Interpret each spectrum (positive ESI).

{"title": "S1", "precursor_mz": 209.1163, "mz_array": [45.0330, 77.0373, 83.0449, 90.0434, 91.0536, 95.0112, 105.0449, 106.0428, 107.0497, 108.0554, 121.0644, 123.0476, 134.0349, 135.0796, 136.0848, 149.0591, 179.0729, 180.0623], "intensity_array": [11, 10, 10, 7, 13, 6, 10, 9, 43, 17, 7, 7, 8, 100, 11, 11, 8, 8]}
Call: Likely formula C12H16O3 ([M+H]+, ion C12H17O3+). This scan alone may not settle the call. Eluted at 10.6 min.

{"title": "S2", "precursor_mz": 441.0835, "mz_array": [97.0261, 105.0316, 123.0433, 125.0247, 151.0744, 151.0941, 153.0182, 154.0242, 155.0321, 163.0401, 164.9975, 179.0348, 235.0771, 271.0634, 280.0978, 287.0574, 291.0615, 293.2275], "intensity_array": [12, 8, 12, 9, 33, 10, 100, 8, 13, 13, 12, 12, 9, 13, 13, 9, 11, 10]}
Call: No formula scored well. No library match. Eluted at 10.8 min.

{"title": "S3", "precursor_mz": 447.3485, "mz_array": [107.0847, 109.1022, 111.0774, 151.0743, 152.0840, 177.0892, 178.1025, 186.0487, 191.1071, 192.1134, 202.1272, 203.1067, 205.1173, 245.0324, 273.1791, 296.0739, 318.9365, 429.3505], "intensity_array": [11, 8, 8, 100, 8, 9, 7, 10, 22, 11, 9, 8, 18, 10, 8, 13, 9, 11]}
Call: The ion is C28H47O4+. This scan alone may not settle the call. Eluted at 10.8 min.
Candidates for C28H46O4 [M+H]+, with the chance of each: 13'-Carboxy-gamma-tocopherol, Cc1c(O)cc2c(c1C)OC(C)(CCCC(C)CCCC(C)CCCC(C)C(=O)O)CC2 0.13; something else 0.87

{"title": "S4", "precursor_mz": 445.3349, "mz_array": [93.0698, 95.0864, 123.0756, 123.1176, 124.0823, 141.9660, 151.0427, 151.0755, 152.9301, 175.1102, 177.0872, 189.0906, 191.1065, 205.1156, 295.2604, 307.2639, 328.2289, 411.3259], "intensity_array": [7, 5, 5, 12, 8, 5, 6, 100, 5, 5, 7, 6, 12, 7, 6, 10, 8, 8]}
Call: Small ions: 151.0755 C9H11O2+, 93.0698 C7H9+. No formula scored well. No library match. Eluted at 10.8 min.

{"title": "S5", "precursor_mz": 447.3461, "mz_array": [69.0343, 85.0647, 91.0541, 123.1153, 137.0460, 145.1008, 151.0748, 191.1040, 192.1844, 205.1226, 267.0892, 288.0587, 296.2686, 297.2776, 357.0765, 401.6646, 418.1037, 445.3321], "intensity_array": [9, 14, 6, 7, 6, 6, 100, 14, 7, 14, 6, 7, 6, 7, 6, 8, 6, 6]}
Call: Fragment formulas: 297.2776 C19H37O2+, 205.1226 C13H17O2+, 151.0748 C9H11O2+, 145.1008 C11H13+, 91.0541 C7H7+, 85.0647 C5H9O+. Ion formula probably C28H47O4+. Eluted at 10.8 min.
Candidates for C28H46O4 [M+H]+, with the chance of each: 13'-Carboxy-gamma-tocopherol, Cc1c(O)cc2c(c1C)OC(C)(CCCC(C)CCCC(C)CCCC(C)C(=O)O)CC2 0.17; something else 0.83

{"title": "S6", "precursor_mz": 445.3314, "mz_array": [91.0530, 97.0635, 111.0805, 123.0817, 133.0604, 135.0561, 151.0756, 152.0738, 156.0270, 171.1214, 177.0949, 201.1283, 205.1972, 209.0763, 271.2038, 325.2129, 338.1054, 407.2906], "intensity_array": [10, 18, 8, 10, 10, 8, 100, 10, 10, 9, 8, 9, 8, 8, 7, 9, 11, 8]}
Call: Ion formula probably C28H45O4+. This scan alone may not settle the call. Eluted at 10.9 min.

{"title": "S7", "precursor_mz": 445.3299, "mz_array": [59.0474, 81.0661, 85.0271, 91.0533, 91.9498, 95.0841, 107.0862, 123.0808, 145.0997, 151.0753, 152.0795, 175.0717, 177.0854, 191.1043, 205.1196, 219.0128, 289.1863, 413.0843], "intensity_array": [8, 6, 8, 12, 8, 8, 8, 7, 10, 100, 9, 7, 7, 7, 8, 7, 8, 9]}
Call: Main product ions: 151.0753 C9H11O2+, 123.0808 C8H11O+, 91.0533 C7H7+. Ion formula probably C28H45O4+. Class: Prenol lipids. Eluted at 10.9 min.

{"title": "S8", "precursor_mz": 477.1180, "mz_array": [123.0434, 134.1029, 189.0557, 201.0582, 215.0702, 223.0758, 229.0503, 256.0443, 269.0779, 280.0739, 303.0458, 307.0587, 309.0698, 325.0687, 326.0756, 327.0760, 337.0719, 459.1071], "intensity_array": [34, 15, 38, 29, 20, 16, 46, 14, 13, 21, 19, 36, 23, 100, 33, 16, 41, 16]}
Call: Precursor loses H2O to 459.1071. No formula scored well. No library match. Eluted at 10.9 min.

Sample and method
Sample origin: Nepenthes x ventrata
Mass spectrometer: Bruker Daltonics maXis series
Preparation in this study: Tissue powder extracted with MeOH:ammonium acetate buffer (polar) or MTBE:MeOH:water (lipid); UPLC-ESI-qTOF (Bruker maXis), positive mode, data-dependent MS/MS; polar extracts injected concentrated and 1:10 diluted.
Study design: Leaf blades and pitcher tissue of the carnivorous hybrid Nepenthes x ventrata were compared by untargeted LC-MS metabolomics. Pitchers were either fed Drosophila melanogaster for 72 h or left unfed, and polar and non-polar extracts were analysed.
Method: concentrated injection, positive mode
Time: 72 h
Material: leaf blade
Treatment: untreated (no prey)
Extract: polar (methanol buffer)
Study: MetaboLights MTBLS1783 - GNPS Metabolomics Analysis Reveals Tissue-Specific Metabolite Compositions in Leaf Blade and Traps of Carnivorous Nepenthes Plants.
Tags: GNPS Metabolomics MetaboLights
MassIVE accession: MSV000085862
